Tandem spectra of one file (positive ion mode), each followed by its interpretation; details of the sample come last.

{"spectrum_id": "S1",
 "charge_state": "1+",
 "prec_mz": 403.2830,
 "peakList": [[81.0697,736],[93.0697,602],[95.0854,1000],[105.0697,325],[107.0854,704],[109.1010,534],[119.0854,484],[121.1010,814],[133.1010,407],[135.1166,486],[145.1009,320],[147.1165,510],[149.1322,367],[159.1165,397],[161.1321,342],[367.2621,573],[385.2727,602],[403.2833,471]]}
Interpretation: [M+H]+ of C25H38O4; best candidate, uncertain: terpestacin, CC1=CCC2(C)C(=O)C(O)=C(C(C)CO)C2CC=C(C)C(O)CCC(C)=CCC1. Observed at 5.6 min.
Possible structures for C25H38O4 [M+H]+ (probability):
  terpestacin, CC1=CCC2(C)C(=O)C(O)=C(C(C)CO)C2CC=C(C)C(O)CCC(C)=CCC1: 0.51
  none of these: 0.49
Peak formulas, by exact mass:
  81.0697 C6H9+
  93.0697 C7H9+
  95.0854 C7H11+
  105.0697 C8H9+
  107.0854 C8H11+
  109.1010 C8H13+
  119.0854 C9H11+
  121.1010 C9H13+
  133.1010 C10H13+
  135.1166 C10H15+
  145.1009 C11H13+
  147.1165 C11H15+
  149.1322 C11H17+
  159.1165 C12H15+
  161.1321 C12H17+
  367.2621 C25H35O2+ loss of 2 H2O
  385.2727 C25H37O3+ loss of H2O
  403.2833 C25H39O4+ precursor

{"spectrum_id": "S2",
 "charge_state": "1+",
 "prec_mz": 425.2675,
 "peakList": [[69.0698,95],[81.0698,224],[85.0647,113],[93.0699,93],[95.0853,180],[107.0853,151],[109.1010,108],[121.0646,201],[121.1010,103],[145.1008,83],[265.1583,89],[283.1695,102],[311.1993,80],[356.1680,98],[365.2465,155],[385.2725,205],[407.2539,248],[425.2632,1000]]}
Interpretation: Likely formula C25H38O4 ([M+Na]+, ion C25H38NaO4+). Observed at 5.6 min.
Possible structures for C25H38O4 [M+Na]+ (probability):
  Oxprenoate, CCCC1CC2=CC(=O)CCC2(C)C2CCC3(C)C(CCC3(O)CCC(=O)O)C12: 0.21
  CC(C)=CC1CC(C)C2(CCC3(C)CC4C5C(=CCC32)COC5(O)CC4(C)O)O1: 0.12
  Drophiobolin A, CC1=CC(=O)C2C(C=O)=CCC3C(C)(CCC3(O)C(C)CCCC(C)(C)O)CC12: 0.09
  CC(C)=CC1CC(C)C2(CCC3(C)CC4C5C(=CCC32)C(O)OC5CC4(C)O)O1: 0.08
  CC(C)=CC1CC(C)C2(CCC3(C)CC4C(C(=O)CC4(C)O)C(CO)=CCC32)O1 (in silico): 0.03
  none of these: 0.47
Peak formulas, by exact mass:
  69.0698 C5H9+
  81.0698 C6H9+
  85.0647 C5H9O+
  93.0699 C7H9+
  95.0853 C7H11+
  107.0853 C8H11+
  109.1010 C8H13+
  121.0646 C8H9O+
  121.1010 C9H13+
  145.1008 C11H13+
  283.1695 C19H23O2+ loss of C6H15NaO2
  311.1993 C21H27O2+ loss of C4H11NaO2
  365.2465 C25H33O2+ loss of H5NaO2
  385.2725 C25H37O3+ loss of HNaO
  407.2539 C25H36NaO3+ loss of H2O
  425.2632 C25H38NaO4+ precursor

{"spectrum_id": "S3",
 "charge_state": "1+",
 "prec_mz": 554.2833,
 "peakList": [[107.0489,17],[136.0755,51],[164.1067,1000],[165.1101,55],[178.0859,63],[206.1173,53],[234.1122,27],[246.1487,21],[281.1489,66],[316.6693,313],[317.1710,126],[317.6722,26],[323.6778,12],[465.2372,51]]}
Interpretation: Best ion formula, uncertain: C30H40N3O7+. A better scan would help confirm this. Observed at 5.6 min.
Peak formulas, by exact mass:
  136.0755 C8H10NO+
  164.1067 C10H14NO+
  178.0859 C10H12NO2+
  206.1173 C12H16NO2+
  281.1489 C14H21N2O4+
  317.1710 C14H25N2O6+
  465.2372 C27H33N2O5+ loss of C3H7NO2

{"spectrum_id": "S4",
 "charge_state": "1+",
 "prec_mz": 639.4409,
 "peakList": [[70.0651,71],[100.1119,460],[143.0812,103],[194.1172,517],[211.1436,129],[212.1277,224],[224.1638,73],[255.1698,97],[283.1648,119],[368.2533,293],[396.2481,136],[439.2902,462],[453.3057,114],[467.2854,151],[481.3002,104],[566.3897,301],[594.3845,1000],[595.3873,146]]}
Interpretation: Mass differences fit C2H7N to 594.3845. Fragments with one fitting formula: 143.0812 C6H11N2O2+, 100.1119 C6H14N+, 70.0651 C4H8N+. Observed at 5.6 min.

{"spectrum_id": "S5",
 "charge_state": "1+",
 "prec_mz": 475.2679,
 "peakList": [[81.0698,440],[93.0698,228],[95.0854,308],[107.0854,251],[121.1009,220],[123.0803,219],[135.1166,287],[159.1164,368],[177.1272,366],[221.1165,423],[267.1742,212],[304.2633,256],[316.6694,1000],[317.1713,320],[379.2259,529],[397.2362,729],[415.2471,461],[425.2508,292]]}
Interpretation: The ion is C27H39O7+. Observed at 5.6 min.
Peak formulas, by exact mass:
  81.0698 C6H9+
  93.0698 C7H9+
  95.0854 C7H11+
  107.0854 C8H11+
  121.1009 C9H13+
  123.0803 C8H11O+
  135.1166 C10H15+
  159.1164 C12H15+
  177.1272 C12H17O+
  221.1165 C13H17O3+
  267.1742 C19H23O+
  379.2259 C25H31O3+ loss of C2H8O4
  397.2362 C25H33O4+ loss of C2H6O3
  415.2471 C25H35O5+ loss of C2H4O2

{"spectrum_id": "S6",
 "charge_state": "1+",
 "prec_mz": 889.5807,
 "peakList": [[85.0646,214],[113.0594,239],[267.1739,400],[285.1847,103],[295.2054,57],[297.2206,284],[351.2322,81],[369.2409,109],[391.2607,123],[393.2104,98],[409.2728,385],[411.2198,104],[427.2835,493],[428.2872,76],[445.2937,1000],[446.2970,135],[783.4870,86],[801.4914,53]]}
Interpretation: Best ion formula, uncertain: C54H81O10+. Another ion of the same compound would help confirm this. Observed at 5.6 min.
Peak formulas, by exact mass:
  85.0646 C5H9O+
  113.0594 C6H9O2+
  267.1739 C19H23O+
  285.1847 C19H25O2+
  295.2054 C21H27O+
  297.2206 C21H29O+
  351.2322 C24H31O2+
  369.2409 C24H33O3+
  393.2104 C18H33O9+
  409.2728 C27H37O3+
  427.2835 C27H39O4+
  445.2937 C27H41O5+
  801.4914 C49H69O9+ loss of C5H12O

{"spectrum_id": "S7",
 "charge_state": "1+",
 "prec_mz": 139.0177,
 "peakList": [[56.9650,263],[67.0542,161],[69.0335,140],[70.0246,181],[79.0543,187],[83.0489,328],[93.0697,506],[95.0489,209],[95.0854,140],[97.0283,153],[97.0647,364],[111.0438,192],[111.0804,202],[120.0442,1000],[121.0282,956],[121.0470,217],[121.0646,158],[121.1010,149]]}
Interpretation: Likely calcium adduct ion: CaC4H7N2O+. A better scan would help confirm this. Observed at 5.6 min.

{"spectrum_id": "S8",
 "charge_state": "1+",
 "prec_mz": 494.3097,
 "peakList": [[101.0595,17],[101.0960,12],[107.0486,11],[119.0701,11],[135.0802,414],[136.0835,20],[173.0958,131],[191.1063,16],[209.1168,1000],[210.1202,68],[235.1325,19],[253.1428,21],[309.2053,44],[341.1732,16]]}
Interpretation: [M+NH4]+ of C27H40O7, probably CCCCOCCOCC(O)COc1ccc(C(C)(C)c2ccc(OCC(O)CO)cc2)cc1. Observed at 5.7 min.
Possible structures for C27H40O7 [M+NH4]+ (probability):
  CCCCOCCOCC(O)COc1ccc(C(C)(C)c2ccc(OCC(O)CO)cc2)cc1: 0.78
  none of these: 0.22
Peak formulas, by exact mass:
  135.0802 C9H11O+
  173.0958 C12H13O+
  209.1168 C12H17O3+ from *C(C)(C)c1ccc(OCC(O)CO)cc1
  309.2053 C18H29O4+ loss of C9H15NO3

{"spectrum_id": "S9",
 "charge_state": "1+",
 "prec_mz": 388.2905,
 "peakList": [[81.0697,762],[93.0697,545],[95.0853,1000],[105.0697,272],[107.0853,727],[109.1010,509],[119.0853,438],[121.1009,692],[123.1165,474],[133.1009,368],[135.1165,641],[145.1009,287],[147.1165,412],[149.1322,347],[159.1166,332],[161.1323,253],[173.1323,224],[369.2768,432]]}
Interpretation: Best ion formula, uncertain: C25H39O3+. What was isolated is the M+1 isotope of that ion. Observed at 5.7 min.

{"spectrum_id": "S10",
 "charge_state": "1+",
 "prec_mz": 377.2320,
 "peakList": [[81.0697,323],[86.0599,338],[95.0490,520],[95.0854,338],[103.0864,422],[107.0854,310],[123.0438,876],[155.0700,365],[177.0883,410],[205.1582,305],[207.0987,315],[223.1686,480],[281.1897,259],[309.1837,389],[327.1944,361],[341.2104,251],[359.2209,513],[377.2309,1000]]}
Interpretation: Likely formula C22H32O5 ([M+H]+, ion C22H33O5+). Observed at 5.7 min.
Peak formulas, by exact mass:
  81.0697 C6H9+
  95.0490 C6H7O+
  95.0854 C7H11+
  107.0854 C8H11+
  123.0438 C7H7O2+
  155.0700 C8H11O3+
  205.1582 C14H21O+ loss of C8H12O4
  223.1686 C14H23O2+ loss of C8H10O3
  281.1897 C20H25O+ loss of C2H8O4
  309.1837 C21H25O2+ loss of CH8O3
  327.1944 C21H27O3+ loss of CH6O2
  341.2104 C22H29O3+ loss of 2 H2O
  359.2209 C22H31O4+ loss of H2O
  377.2309 C22H33O5+ precursor

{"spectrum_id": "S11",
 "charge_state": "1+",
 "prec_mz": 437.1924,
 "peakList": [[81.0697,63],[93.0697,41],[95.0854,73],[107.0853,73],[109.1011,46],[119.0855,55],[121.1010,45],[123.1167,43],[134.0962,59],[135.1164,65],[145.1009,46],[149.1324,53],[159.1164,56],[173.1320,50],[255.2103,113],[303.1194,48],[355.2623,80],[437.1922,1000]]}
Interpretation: Fragments with one fitting formula: 173.1320 C13H17+, 159.1164 C12H15+, 149.1324 C11H17+, 145.1009 C11H13+, 135.1164 C10H15+, 134.0962 C9H12N+, 123.1167 C9H15+, 121.1010 C9H13+, 119.0855 C9H11+, 109.1011 C8H13+, 107.0853 C8H11+, 95.0854 C7H11+, 93.0697 C7H9+, 81.0697 C6H9+. Observed at 5.7 min.

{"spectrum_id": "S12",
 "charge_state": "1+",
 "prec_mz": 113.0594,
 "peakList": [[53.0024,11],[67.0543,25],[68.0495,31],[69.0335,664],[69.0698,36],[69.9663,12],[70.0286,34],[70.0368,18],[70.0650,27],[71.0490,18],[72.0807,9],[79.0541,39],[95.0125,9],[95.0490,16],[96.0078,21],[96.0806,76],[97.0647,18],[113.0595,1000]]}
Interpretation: [M+H-H2O]+ of C6H10O3; best candidate, uncertain: (Hydroxyethyl)methacrylate, C=C(C)C(=O)OCCO. Observed at 5.7 min.
Possible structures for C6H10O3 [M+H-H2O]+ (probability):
  (Hydroxyethyl)methacrylate, C=C(C)C(=O)OCCO: 0.67
  none of these: 0.33
Peak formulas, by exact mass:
  69.0335 C4H5O+ loss of C2H4O
  69.0698 C5H9+ loss of CO2
  113.0595 C6H9O2+ precursor

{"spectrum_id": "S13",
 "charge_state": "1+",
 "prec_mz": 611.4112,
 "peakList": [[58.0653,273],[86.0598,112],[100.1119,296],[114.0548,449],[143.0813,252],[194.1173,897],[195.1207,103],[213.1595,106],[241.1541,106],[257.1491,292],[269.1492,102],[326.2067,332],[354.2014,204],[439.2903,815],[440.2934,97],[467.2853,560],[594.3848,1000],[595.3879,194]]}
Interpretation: Likely formula C30H51N5O7 ([M+NH4]+, ion C30H55N6O7+). Observed at 5.7 min.
Peak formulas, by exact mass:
  58.0653 C3H8N+
  86.0598 C4H8NO+
  100.1119 C6H14N+
  114.0548 C5H8NO2+
  143.0813 C6H11N2O2+
  194.1173 C11H16NO2+
  213.1595 C11H21N2O2+
  241.1541 C12H21N2O3+
  257.1491 C12H21N2O4+
  269.1492 C13H21N2O4+
  326.2067 C16H28N3O4+
  354.2014 C17H28N3O5+
  439.2903 C22H39N4O5+ loss of C8H16N2O2
  467.2853 C23H39N4O6+ loss of C7H16N2O
  594.3848 C30H52N5O7+ loss of NH3

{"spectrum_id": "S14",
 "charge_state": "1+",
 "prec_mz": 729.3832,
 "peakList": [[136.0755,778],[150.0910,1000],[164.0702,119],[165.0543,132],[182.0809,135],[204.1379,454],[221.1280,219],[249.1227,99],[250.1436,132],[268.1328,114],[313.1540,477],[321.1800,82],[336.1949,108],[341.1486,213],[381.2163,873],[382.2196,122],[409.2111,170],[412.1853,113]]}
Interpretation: Fragments with one fitting formula: 150.0910 C9H12NO+, 136.0755 C8H10NO+. Observed at 5.7 min.

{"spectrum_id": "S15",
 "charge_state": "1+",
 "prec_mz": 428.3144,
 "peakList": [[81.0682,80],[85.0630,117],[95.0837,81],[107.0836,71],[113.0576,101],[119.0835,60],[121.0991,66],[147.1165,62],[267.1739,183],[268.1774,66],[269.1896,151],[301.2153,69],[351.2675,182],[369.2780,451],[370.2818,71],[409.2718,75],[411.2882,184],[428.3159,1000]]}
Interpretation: The ion is C27H42NO3+. A better scan would help confirm this. Observed at 5.7 min.
Peak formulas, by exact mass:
  147.1165 C11H15+
  267.1739 C19H23O+ loss of C8H19NO2
  269.1896 C19H25O+ loss of C8H17NO2
  301.2153 C20H29O2+ loss of C7H13NO
  351.2675 C25H35O+ loss of C2H7NO2
  369.2780 C25H37O2+ loss of C2H5NO
  411.2882 C27H39O3+ loss of NH3
  428.3159 C27H42NO3+ precursor

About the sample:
Organism: Alternaria
MS platform: Q Exactive
Method: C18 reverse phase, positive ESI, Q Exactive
Material: fungal culture extract
Extract: ethyl acetate
Time: 3 weeks
Project: Chemical and Genetic Fungal Diversity
